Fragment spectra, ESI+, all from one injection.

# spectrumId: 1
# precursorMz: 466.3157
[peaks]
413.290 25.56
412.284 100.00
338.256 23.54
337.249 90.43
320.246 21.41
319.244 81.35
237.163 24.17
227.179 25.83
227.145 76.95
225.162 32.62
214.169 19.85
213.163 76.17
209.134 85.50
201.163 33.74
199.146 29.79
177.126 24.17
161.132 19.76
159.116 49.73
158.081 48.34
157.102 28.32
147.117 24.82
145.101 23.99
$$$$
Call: Likely glycocholic acid, CC(CCC(=O)NCC(=O)O)C1CCC2C3C(O)CC4CC(O)CCC4(C)C3CC(O)C12C (C26H43NO6, [M+H]+). Eluted at 298 s.

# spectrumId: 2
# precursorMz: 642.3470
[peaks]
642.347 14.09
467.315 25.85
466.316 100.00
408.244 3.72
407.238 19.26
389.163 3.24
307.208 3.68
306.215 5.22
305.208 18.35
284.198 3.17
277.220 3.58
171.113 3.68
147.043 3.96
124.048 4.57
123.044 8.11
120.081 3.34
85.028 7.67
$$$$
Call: C32H52NO12+; most likely C32H51NO12 as [M+H]+. No structure assigned. (p = 0.77). Eluted at 298 s.
Fragment ions: 642.347 = C32H52NO12+ precursor; 467.315 = C30H43O4+ loss of C2H9NO8; 466.316 = C26H44NO6+ loss of C6H8O6; 123.044 = C7H7O2+; 85.028 = C4H5O2+
Possible structures for C32H51NO12 [M+H]+ (probability): C[N+](C)(C)CC(CC(=O)[O-])OC(=O)CCCCCCCCCCCCc1cc(O)cc(OC2OC(C(=O)O)C(O)C(O)C2O)c1 (in silico) 0.16; something else 0.84

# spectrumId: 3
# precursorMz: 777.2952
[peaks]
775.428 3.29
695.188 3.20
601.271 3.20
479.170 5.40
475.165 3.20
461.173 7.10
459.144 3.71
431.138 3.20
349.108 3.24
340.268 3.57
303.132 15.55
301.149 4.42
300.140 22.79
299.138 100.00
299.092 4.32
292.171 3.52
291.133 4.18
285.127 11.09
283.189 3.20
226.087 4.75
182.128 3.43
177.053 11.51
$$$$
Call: C39H45N4O13+; most likely C39H44N4O13 as [M+H]+. No structure assigned. Likely class: Tetrapyrroles and derivatives. A better scan would help confirm this. (p = 0.72). Eluted at 301 s.
Fragment ions: 303.132 = C16H19N2O4+; 299.138 = C17H19N2O3+; 299.092 = C18H11N4O+; 291.133 = C15H19N2O4+; 285.127 = C21H17O+; 226.087 = C14H12NO2+; 177.053 = C8H7N3O2+•

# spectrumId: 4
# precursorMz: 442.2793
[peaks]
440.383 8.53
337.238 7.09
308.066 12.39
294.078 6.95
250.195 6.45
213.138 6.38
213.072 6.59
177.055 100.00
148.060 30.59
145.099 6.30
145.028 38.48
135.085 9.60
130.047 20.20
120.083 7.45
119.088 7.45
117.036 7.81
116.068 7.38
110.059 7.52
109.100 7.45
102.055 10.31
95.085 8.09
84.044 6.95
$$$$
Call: Ion formula probably C23H40NO7+. (p = 0.79). Eluted at 302 s.
Fragment ions: 177.055 = C10H9O3+; 145.028 = C9H5O2+; 95.085 = C7H11+

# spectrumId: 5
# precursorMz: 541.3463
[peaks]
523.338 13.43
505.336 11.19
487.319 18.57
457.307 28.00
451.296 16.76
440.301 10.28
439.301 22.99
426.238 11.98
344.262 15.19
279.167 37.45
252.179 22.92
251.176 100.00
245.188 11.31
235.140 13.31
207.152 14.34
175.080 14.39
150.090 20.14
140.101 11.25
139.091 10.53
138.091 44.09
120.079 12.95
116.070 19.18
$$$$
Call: Small ions: 138.091 C8H12NO+, 116.070 C5H10NO2+. Eluted at 305 s.

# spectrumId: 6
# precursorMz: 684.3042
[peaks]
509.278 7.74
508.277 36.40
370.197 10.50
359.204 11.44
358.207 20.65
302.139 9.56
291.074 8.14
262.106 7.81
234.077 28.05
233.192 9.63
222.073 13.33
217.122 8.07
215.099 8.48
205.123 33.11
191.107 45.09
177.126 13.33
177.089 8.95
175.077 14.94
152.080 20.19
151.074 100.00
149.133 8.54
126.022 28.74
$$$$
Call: Ion formula probably C33H50NO12S+. Eluted at 305 s.

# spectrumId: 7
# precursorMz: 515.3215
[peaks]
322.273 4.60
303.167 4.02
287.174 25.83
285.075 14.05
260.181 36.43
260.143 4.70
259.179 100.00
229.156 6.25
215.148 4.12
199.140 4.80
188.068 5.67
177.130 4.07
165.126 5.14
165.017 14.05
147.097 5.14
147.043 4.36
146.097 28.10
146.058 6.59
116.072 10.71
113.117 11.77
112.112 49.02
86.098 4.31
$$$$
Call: C28H43N4O5+; most likely C28H42N4O5 as [M+H]+. No structure assigned. Likely class: Carboxylic acids and derivatives. (p = 0.80). Eluted at 306 s.
Fragment ions: 322.273 = C20H36NO2+ loss of C8H7N3O3; 303.167 = C12H23N4O5+; 287.174 = C17H23N2O2+; 285.075 = C16H13O5+; 260.143 = C19H18N+; 259.179 = C16H23N2O+; 147.043 = C9H7O2+; 146.097 = C10H12N+; 112.112 = C7H14N+

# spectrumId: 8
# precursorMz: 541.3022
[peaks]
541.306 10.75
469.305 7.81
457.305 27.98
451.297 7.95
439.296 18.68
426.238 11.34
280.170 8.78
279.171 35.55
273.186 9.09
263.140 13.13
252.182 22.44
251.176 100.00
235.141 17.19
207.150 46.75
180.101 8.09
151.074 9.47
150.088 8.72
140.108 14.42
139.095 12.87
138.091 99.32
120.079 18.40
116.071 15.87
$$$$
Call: Ion formula probably C29H41N4O6+. (p = 0.74). Eluted at 307 s.
Fragment ions: 541.306 = C29H41N4O6+ precursor; 469.305 = C28H41N2O4+ loss of CN2O2; 457.305 = C27H41N2O4+ loss of C2N2O2; 439.296 = C27H39N2O3+ loss of C2H2N2O3; 426.238 = C24H32N3O4+ loss of C5H9NO2; 279.171 = C15H23N2O3+; 263.140 = C17H17N3+•; 252.182 = C14H24N2O2+•; 251.176 = C14H23N2O2+; 207.150 = C12H19N2O+; 180.101 = C10H14NO2+; 151.074 = C9H11O2+; 140.108 = C8H14NO+; 138.091 = C8H12NO+; 116.071 = C5H10NO2+

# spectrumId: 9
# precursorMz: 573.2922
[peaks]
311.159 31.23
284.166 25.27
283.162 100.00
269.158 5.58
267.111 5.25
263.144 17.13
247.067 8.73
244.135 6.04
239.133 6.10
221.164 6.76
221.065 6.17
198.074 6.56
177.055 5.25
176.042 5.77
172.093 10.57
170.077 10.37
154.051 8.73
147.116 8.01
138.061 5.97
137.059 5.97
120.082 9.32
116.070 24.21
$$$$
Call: Ion formula probably C29H41N4O8+. A better scan would help confirm this. (p = 0.75). Eluted at 307 s.
Fragment ions: 311.159 = C15H23N2O5+; 269.158 = C11H25O7+; 247.067 = C7H11N4O6+; 221.164 = C13H21N2O+; 221.065 = C8H13O7+; 170.077 = C3H12N3O5+; 147.116 = C11H15+; 137.059 = C8H9O2+; 116.070 = C5H10NO2+

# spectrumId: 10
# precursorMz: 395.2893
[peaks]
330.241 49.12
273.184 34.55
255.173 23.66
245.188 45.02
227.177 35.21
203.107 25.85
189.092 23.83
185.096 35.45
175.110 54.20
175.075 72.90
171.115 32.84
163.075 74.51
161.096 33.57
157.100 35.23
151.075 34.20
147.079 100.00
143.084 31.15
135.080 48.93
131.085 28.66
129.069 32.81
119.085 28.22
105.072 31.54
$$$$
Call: Ion formula probably C22H39N2O4+. This spectrum alone may not be enough to confirm it. (p = 0.65). Eluted at 311 s.
Fragment ions: 330.241 = C21H32NO2+ loss of CH7NO2; 185.096 = C13H13O+; 175.075 = C11H11O2+; 163.075 = C10H11O2+; 161.096 = C11H13O+; 151.075 = C9H11O2+; 147.079 = C10H11O+; 135.080 = C9H11O+; 131.085 = C10H11+; 129.069 = C10H9+; 119.085 = C9H11+

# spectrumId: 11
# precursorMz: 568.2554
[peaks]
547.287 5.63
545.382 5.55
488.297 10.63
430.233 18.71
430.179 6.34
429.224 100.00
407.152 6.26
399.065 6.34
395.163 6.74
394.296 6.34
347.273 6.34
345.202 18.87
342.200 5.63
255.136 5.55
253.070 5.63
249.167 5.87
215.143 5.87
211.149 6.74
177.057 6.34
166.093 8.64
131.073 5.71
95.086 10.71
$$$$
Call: Ion formula probably C26H43NNaO9S+. This ion alone may not settle the call. (p = 0.70). Eluted at 314 s.
Fragment ions: 488.297 = C26H43NNaO6+ loss of SO3; 429.224 = C23H34NaO6+ loss of C3H9NO3S; 394.296 = C23H40NO4+ loss of C3H3NaO5S; 347.273 = C21H40NaS+; 345.202 = C19H30NaO4+; 255.136 = C15H20NaO2+; 253.070 = C12H13O6+; 249.167 = C16H25S+; 215.143 = C15H19O+; 177.057 = C7H13O3S+; 95.086 = C7H11+

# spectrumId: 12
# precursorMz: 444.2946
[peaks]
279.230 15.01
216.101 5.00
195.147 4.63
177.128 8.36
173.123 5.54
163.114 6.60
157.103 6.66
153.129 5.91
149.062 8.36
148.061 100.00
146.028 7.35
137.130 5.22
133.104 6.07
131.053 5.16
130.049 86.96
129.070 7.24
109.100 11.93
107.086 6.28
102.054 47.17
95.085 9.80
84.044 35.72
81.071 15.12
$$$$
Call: [M+H]+ of C23H41NO7; a weak lead is 2-(17-carboxyheptadecanoylamino)pentanedioic acid, O=C(O)CCCCCCCCCCCCCCCCC(=O)NC(CCC(=O)O)C(=O)O or something close to it. Likely class: Carboxylic acids and derivatives. (p = 0.52). Eluted at 316 s.
Fragment ions: 279.230 = C18H31O2+ loss of C5H11NO5; 216.101 = C13H14NO2+; 177.128 = C12H17O+; 148.061 = C5H10NO4+; 130.049 = C5H8NO3+; 129.070 = C10H9+; 109.100 = C8H13+; 107.086 = C8H11+; 102.054 = C4H8NO2+; 95.085 = C7H11+; 84.044 = C4H6NO+
Possible structures for C23H41NO7 [M+H]+ (probability): 2-(17-carboxyheptadecanoylamino)pentanedioic acid, O=C(O)CCCCCCCCCCCCCCCCC(=O)NC(CCC(=O)O)C(=O)O 0.17; O=C(O)CCC(NC(=O)CCCCCCCC1OC1CCCCCCCCO)C(=O)O (in silico) 0.05; CCCCCCC(O)CC1OC1CCCCCCCC(=O)NC(CCC(=O)O)C(=O)O (in silico) 0.04; something else 0.74

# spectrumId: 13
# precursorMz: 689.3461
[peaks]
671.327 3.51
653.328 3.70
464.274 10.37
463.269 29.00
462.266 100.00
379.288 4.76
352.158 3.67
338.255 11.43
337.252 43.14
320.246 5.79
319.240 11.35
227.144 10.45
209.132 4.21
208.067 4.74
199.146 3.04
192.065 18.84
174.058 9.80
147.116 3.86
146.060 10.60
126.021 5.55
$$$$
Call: Ion formula probably C36H53N2O9S+. (p = 0.53). Eluted at 316 s.
Fragment ions: 462.266 = C26H40NO4S+; 379.288 = C20H43O4S+; 192.065 = C10H10NO3+; 174.058 = C7H12NO2S+; 146.060 = C9H8NO+
Possible structures for C36H52N2O9S [M+H]+ (probability): CC(CCC(=O)NCCS(=O)(=O)O)C1CCC2C3C(O)CC4CC(OC(=O)CC5C(=O)Nc6ccccc65)CCC4(C)C3CC(O)C12C (in silico) 0.16; something else 0.84

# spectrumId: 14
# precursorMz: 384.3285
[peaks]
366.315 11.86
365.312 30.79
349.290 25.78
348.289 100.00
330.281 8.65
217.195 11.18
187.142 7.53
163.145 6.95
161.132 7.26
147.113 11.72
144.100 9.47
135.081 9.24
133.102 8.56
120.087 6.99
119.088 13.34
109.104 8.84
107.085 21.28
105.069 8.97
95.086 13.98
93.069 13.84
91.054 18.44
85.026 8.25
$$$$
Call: Small ions: 161.132 C12H17+, 147.113 C6H15N2O2+, 107.085 C8H11+, 105.069 C8H9+, 93.069 C7H9+, 91.054 C7H7+. Eluted at 317 s.

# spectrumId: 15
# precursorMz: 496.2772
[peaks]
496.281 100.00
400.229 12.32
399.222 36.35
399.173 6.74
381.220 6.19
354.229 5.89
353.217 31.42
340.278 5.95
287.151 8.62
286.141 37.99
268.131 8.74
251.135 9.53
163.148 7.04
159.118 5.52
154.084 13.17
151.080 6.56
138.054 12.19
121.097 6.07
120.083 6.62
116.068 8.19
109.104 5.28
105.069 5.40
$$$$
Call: Small ions: 163.148 C12H19+, 121.097 C4H13N2O2+, 105.069 C8H9+. Eluted at 319 s.

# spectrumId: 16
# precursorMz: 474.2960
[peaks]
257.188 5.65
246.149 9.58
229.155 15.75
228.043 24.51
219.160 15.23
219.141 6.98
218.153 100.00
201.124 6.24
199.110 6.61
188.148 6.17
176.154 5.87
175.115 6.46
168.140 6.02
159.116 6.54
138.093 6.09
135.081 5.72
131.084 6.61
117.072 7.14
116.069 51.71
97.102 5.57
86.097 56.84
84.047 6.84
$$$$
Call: Ion formula probably C26H40N3O5+. A better scan would help confirm this. (p = 0.78). Eluted at 320 s.
Fragment ions: 246.149 = C15H20NO2+; 229.155 = C11H21N2O3+; 218.153 = C14H20NO+; 201.124 = C9H17N2O3+; 159.116 = C12H15+; 135.081 = C9H11O+; 97.102 = C7H13+; 86.097 = C5H12N+

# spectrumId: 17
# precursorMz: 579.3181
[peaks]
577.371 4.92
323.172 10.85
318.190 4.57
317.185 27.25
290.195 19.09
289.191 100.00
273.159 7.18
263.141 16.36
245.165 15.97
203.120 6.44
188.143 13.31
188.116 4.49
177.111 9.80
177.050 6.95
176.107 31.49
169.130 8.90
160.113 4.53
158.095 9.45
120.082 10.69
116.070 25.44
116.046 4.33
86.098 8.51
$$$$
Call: C32H43N4O6+; most likely C32H42N4O6 as [M+H]+. No structure assigned. (p = 0.80). Eluted at 322 s.
Fragment ions: 323.172 = C15H23N4O4+; 317.185 = C18H25N2O3+; 289.191 = C17H25N2O2+; 273.159 = C16H21N2O2+; 263.141 = C17H17N3+•; 245.165 = C15H21N2O+; 188.143 = C13H18N+; 177.050 = C5H9N2O5+; 176.107 = C11H14NO+; 160.113 = C11H14N+; 120.082 = C8H10N+; 116.070 = C5H10NO2+; 116.046 = C3H6N3O2+

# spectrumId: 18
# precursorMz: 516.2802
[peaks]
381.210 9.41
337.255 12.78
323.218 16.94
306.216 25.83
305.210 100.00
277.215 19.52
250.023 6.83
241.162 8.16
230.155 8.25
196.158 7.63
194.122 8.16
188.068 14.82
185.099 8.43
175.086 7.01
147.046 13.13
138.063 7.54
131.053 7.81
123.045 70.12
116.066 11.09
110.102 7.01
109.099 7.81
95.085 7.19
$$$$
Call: Composition C25H42NO10+; not identified further. A better scan would help confirm this. Eluted at 324 s.

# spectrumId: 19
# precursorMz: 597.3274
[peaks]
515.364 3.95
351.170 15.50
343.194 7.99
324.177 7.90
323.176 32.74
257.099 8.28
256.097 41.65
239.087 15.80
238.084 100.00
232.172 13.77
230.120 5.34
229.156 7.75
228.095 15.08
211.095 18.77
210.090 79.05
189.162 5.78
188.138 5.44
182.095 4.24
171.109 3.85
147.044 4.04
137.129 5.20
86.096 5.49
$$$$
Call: Ion formula probably C32H45N4O7+. This ion alone may not settle the call. (p = 0.74). Eluted at 326 s.
Fragment ions: 351.170 = C21H23N2O3+; 323.176 = C20H23N2O2+; 256.097 = C15H14NO3+; 210.090 = C12H10N4+•; 188.138 = C8H18N3O2+; 182.095 = C13H12N+; 147.044 = C9H7O2+; 86.096 = C5H12N+

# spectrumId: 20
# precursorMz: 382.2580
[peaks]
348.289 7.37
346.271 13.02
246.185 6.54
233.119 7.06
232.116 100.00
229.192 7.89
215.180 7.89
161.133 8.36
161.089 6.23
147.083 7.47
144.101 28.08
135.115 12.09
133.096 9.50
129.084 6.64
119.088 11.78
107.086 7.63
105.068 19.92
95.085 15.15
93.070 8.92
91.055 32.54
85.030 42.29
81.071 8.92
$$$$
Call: Composition C21H36NO5+; not identified further. A better scan would help confirm this. Eluted at 327 s.

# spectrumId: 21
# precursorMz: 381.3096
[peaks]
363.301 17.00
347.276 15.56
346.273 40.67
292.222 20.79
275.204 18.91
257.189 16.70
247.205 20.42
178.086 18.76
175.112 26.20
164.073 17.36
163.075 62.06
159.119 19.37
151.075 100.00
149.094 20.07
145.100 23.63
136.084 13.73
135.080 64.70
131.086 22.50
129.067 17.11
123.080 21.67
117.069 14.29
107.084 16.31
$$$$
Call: Losses from the precursor: H2O + NH3 to 346.273. Ranked ion formulas (unconfirmed): C22H41N2O3+ 0.75. The first would be C22H40N2O3 as [M+H]+. Under C22H41N2O3+: peaks explained: 363.301 C22H39N2O2+, 346.273 C22H36NO2+, 247.205 C17H27O+, 178.086 C10H12NO2+, 175.112 C12H15O+, 163.075 C10H11O2+, 151.075 C9H11O2+, 145.100 C11H13+, 135.080 C9H11O+, 131.086 C10H11+, 123.080 C8H11O+, 117.069 C9H9+. Eluted at 336 s.

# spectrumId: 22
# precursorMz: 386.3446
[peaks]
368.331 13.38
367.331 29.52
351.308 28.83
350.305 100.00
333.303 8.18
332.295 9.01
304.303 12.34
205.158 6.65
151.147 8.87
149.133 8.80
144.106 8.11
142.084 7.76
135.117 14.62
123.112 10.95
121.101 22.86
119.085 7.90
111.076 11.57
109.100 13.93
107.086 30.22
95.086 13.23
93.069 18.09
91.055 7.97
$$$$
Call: Small ions: 149.133 C11H17+, 135.117 C10H15+, 121.101 C9H13+, 109.100 C8H13+. Eluted at 337 s.

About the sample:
Species: Mus musculus
MS platform: maXis
Study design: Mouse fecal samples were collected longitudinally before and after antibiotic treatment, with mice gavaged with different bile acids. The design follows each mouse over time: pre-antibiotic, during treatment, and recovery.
Preparation in this study: Fecal extracts analysed by LC-MS/MS on a maXis qTOF instrument; solvent blanks were run between samples.
Treatment: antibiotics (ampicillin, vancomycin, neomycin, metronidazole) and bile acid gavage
Material: feces
Time: 48 hours
Method: maXis qTOF, LC-MS/MS
Title: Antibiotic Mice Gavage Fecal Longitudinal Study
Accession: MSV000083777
